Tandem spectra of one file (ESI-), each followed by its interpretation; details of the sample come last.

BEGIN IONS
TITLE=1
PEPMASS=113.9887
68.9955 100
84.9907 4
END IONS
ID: [M-H]- of C2HF3O2, probably Trifluoroacetic acid, O=C(O)C(F)(F)F. Class: Carboxylic acids and derivatives. The selected precursor is its M+1 isotope peak. RT 604 s. Collision energy 40.

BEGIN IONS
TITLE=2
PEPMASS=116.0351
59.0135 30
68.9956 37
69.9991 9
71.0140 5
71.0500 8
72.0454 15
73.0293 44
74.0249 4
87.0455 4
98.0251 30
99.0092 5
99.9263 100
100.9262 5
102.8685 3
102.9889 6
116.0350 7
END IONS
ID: Mass differences fit H2O to 98.0251, HNCO to 73.0293. Assigned ions: 98.0251 C4H4NO2-, 73.0293 C3H5O2-. C4H6NO3-; most likely C4H7NO3 as [M-H]-. No structure assigned. The spectrum may be mixed. RT 607 s. Collision energy 40.

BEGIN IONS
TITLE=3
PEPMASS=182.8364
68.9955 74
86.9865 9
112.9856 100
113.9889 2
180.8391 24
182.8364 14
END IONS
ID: Likely inorganic or metal-containing ion. The spectrum may be mixed. RT 599 s. Collision energy 40.

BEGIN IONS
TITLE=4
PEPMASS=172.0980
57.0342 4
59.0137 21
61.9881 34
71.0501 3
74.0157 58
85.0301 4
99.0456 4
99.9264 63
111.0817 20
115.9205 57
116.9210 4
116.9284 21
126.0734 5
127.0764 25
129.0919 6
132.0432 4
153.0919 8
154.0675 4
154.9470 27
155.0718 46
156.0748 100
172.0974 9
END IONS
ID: Mass differences fit NH3 to 155.0718, CH3NO to 127.0764. No formula scored well. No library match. RT 603 s. Collision energy 40.

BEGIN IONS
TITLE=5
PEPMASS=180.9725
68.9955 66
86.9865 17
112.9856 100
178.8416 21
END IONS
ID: [M-H+HCOONa]- of C2HF3O2, probably Trifluoroacetic acid, O=C(O)C(F)(F)F. Class: Carboxylic acids and derivatives. Another ion of the same compound would help confirm this. The spectrum may be mixed. RT 604 s. Collision energy 40.

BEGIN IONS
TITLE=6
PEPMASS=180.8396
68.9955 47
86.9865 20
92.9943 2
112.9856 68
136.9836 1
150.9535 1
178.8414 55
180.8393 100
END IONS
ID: Likely inorganic or metal-containing ion. RT 607 s. Collision energy 40.

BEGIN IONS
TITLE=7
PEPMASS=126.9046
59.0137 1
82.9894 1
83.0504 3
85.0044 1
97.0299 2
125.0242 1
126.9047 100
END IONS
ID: No formula scored well. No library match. RT 606 s. Collision energy 40.

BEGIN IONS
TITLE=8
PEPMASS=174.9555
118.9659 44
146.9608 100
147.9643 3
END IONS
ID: Likely calcium adduct ion: CaC3H3O6-. RT 601 s. Collision energy 40.

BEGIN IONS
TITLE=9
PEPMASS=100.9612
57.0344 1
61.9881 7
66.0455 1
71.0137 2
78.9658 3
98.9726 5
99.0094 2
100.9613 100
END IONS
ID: No formula scored well. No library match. RT 603 s. Collision energy 40.

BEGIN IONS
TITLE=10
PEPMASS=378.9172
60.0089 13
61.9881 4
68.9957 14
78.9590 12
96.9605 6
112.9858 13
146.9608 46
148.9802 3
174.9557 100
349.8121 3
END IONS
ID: Likely inorganic or metal-containing ion. RT 603 s. Collision energy 40.

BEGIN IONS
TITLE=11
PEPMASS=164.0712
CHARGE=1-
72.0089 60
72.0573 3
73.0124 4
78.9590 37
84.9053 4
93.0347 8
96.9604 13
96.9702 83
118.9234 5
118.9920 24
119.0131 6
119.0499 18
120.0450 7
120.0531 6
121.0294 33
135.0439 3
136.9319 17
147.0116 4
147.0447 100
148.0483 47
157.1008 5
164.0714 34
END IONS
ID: Mass differences fit NH3 to 147.0447, CH3NO to 119.0499. No formula scored well. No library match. RT 606 s. Collision energy 40.

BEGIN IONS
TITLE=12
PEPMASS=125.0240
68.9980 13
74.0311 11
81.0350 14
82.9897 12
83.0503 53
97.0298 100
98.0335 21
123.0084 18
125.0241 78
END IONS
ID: Mass differences fit CO to 97.0298, CO2 to 81.0350. No formula scored well. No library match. RT 604 s. Collision energy 40.

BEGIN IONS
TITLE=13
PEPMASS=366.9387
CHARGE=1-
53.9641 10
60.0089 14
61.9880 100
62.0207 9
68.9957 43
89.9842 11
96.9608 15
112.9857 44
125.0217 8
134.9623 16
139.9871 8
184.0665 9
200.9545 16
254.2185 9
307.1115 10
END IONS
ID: Likely inorganic or metal-containing ion. RT 607 s. Collision energy 40.

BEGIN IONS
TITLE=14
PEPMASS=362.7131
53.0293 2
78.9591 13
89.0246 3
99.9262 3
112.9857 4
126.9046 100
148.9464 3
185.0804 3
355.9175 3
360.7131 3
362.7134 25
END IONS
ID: Likely inorganic or metal-containing ion. RT 599 s. Collision energy 40.

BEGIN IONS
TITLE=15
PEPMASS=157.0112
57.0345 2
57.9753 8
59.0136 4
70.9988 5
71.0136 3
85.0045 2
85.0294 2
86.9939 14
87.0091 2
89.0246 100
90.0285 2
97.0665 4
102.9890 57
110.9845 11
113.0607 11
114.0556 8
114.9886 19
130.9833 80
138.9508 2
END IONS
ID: No formula scored well. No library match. RT 605 s. Collision energy 40.

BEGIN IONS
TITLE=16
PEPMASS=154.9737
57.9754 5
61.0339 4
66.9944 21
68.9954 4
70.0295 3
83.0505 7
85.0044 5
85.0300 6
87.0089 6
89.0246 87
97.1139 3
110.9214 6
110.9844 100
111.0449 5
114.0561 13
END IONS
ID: Mass differences fit CO2 to 110.9844. No formula scored well. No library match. The spectrum may be mixed. RT 602 s. Collision energy 40.

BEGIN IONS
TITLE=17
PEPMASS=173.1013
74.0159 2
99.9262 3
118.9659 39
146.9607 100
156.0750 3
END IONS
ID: Likely inorganic or metal-containing ion. RT 606 s. Collision energy 40.

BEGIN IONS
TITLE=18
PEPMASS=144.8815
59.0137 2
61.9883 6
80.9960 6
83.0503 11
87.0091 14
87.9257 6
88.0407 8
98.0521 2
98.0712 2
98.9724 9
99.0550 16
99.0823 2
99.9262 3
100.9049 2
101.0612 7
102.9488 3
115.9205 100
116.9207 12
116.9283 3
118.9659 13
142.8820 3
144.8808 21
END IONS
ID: No formula scored well. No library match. The spectrum may be mixed. RT 604 s. Collision energy 40.

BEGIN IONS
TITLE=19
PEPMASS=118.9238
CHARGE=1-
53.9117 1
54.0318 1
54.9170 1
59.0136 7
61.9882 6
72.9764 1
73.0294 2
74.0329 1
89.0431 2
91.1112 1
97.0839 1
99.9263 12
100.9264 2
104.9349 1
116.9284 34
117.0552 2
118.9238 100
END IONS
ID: Likely inorganic or metal-containing ion. RT 600 s. Collision energy 40.

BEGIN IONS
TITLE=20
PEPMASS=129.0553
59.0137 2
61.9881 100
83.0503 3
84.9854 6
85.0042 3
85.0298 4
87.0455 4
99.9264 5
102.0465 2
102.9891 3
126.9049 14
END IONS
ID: Composition C6H9O3-; not identified further. Some main peaks are unassigned, so the spectrum may be mixed. The spectrum may be mixed. RT 598 s. Collision energy 40.

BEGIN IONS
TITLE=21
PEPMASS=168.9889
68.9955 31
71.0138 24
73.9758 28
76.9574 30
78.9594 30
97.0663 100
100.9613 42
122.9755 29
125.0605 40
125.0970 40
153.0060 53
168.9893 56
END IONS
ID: No formula scored well. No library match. The spectrum may be mixed. RT 604 s. Collision energy 40.

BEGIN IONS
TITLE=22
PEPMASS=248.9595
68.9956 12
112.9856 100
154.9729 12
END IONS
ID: Likely inorganic or metal-containing ion. RT 599 s. Collision energy 40.

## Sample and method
Organism: Caenorhabditis elegans
Preparation in this study: Pooled samples resuspended in 120 uL water; HSS T3 UPLC, water/acetonitrile with 0.1% formic acid gradient; Q Exactive Orbitrap, positive and negative, 70-1000 m/z, data-dependent MS/MS.
Run details: fraction: 4-4.5 min; treatment: heat shock; method: negative mode; fractionation: fraction 4-4.5 min
Data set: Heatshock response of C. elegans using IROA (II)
